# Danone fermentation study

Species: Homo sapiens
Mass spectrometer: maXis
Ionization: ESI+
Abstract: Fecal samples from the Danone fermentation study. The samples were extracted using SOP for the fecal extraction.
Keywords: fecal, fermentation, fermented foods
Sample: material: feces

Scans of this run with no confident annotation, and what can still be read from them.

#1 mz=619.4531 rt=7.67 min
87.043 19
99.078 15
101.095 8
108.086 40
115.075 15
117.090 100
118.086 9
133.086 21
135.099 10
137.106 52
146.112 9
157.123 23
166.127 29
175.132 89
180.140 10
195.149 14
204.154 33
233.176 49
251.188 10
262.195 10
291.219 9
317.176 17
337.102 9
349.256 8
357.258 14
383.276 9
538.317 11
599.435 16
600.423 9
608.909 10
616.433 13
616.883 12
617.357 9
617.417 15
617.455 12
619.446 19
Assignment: Fragments with one fitting formula: 133.086 C6H13O3+, 118.086 C5H12NO2+, 87.043 C4H7O2+.

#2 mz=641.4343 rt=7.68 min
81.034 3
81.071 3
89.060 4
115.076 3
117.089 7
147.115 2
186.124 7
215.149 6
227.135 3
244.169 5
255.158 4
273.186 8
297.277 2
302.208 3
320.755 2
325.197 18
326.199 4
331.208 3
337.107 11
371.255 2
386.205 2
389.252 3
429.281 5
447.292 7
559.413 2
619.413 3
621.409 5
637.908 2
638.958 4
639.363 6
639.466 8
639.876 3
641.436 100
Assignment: Fragments with one fitting formula: 115.076 C6H11O2+, 89.060 C4H9O2+, 81.034 C5H5O+.

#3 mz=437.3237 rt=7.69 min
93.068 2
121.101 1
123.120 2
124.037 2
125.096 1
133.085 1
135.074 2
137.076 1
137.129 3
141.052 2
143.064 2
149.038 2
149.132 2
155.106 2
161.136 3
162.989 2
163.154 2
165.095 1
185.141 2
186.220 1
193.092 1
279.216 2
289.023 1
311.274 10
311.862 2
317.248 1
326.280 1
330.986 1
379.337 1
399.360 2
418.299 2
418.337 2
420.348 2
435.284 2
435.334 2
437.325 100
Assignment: Best ion formula, uncertain: C26H45O5+. A better scan would help confirm this.
